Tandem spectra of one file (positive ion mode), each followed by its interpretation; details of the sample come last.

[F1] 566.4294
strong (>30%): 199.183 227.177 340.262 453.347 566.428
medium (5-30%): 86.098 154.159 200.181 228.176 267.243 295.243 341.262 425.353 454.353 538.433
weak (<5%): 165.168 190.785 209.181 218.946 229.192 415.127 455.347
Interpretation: The ion is C30H56N5O5+. RT = 5.9 min

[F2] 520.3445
strong (>30%): 184.074 [C5H15NO4P+] 520.345 [C26H51NO7P+ precursor]
medium (5-30%): 125.000 [C2H6O4P+] 125.997 184.010 299.140 301.218 305.040 313.282 327.187 356.942 378.402 407.233 [C23H36O4P+] 423.016 425.228 480.299 481.249 489.552 489.987 504.720 515.558
weak (<5%): 414.697
Interpretation: Tentatively the lipid LPC 18:2 (C26H50NO7P, [M+H]+). A better scan would help confirm this. (p = 0.52). RT = 5.7 min

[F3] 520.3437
strong (>30%): 184.076 [C12H10NO+] 520.343 [C26H51NO7P+ precursor]
medium (5-30%): 86.098 104.108 [C5H14NO+] 185.074 502.331 [C26H49NO6P+ (H2O lost)]
weak (<5%): 125.001 128.070 [C6H10NO2+] 258.109 [C8H21NO6P+] 266.218 330.906 418.220 433.029 433.726 447.873 467.188 470.769 475.147 499.251 503.321 517.302 518.318
Interpretation: Ion C26H51NO7P+, likely [M+H]+ of C26H50NO7P; structure open. (p = 0.81). RT = 5.8 min

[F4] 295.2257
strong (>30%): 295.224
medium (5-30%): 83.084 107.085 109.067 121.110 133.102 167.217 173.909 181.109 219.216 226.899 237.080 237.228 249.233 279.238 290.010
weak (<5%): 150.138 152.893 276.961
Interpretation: Tentative composition C18H31O3+. A better scan would help confirm this. RT = 5.7 min

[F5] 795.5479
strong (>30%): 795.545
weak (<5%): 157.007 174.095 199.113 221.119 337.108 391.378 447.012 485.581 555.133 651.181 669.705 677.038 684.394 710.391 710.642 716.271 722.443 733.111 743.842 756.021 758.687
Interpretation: Tentative composition C39H80NaO14+. Another ion of the same compound would help confirm this. RT = 5.7 min

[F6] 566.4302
strong (>30%): 199.182 [C11H23N2O+] 227.177 [C12H23N2O2+] 340.261 [C18H34N3O3+] 453.345 566.431 [C30H56N5O5+ precursor]
medium (5-30%): 86.096 [C5H12N+] 154.162 200.185 228.181 267.246 295.242 [C22H31+] 341.266 454.352 538.438 539.439
weak (<5%): 87.098 104.108 368.252 408.322 [C23H42N3O3+] 425.352 426.360 455.345
Interpretation: [M+H]+ of C30H55N5O5; a weak lead is Viscumamide, CCC(C)C1NC(=O)C(CC(C)C)NC(=O)C(C(C)CC)NC(=O)C(CC(C)C)NC(=O)C(CC(C)C)NC1=O or something close to it. (p = 0.51). RT = 5.9 min.
Possible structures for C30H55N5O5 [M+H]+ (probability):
  CC(C)CC1NC(=O)C(CC(C)C)NC(=O)C(CC(C)C)NC(=O)C(CC(C)C)NC(=O)C(CC(C)C)NC1=O: 19%
  Viscumamide, CCC(C)C1NC(=O)C(CC(C)C)NC(=O)C(C(C)CC)NC(=O)C(CC(C)C)NC(=O)C(CC(C)C)NC1=O: 13%
  Clavatustide C, CCC(C)C1NC(=O)C(CC(C)C)NC(=O)C(CC(C)C)NC(=O)C(CC(C)C)NC(=O)C(C(C)CC)NC1=O: 7%
  Cyclo-(L-Ile-Leu-Leu-Leu-Leu), CCC(C)C1NC(=O)C(CC(C)C)NC(=O)C(CC(C)C)NC(=O)C(CC(C)C)NC(=O)C(CC(C)C)NC1=O: 7%
  none of these: 54%

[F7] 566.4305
strong (>30%): 199.182 [C11H23N2O+] 227.178 [C17H23+] 340.264 453.346 566.431 [C30H56N5O5+ precursor]
medium (5-30%): 86.095 200.189 228.181 267.244 [C16H31N2O+] 295.241 [C22H31+] 341.264 425.352 454.350 538.433 [C29H56N5O4+ (CO lost)] 539.434
weak (<5%): 87.099 154.159 296.238 342.272 350.253 453.249 481.348
Interpretation: [M+H]+ of C30H55N5O5; a weak lead is Viscumamide, CCC(C)C1NC(=O)C(CC(C)C)NC(=O)C(C(C)CC)NC(=O)C(CC(C)C)NC(=O)C(CC(C)C)NC1=O or something close to it. Likely class: Carboxylic acids and derivatives. (p = 0.51). RT = 5.9 min.
Possible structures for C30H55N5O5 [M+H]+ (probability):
  CC(C)CC1NC(=O)C(CC(C)C)NC(=O)C(CC(C)C)NC(=O)C(CC(C)C)NC(=O)C(CC(C)C)NC1=O: 19%
  Viscumamide, CCC(C)C1NC(=O)C(CC(C)C)NC(=O)C(C(C)CC)NC(=O)C(CC(C)C)NC(=O)C(CC(C)C)NC1=O: 13%
  Clavatustide C, CCC(C)C1NC(=O)C(CC(C)C)NC(=O)C(CC(C)C)NC(=O)C(CC(C)C)NC(=O)C(C(C)CC)NC1=O: 7%
  Cyclo-(L-Ile-Leu-Leu-Leu-Leu), CCC(C)C1NC(=O)C(CC(C)C)NC(=O)C(CC(C)C)NC(=O)C(CC(C)C)NC(=O)C(CC(C)C)NC1=O: 7%
  none of these: 54%

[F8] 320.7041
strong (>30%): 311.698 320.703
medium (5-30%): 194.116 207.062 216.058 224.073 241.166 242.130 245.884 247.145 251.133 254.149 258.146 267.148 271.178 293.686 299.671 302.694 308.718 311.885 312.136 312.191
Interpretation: Losses from the precursor: H2O to 302.694. RT = 5.9 min

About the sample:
Source: Homo sapiens
Instrument: impact
Study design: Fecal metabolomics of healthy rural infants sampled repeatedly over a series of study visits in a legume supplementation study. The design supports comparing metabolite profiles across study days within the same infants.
Time: day 2
Method: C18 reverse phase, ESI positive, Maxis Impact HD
Extract: ethanol-water (9:1)
Clinical group: healthy
Material: feces
Title: Malawi Legume Study
Keywords: Stool, metabolomics
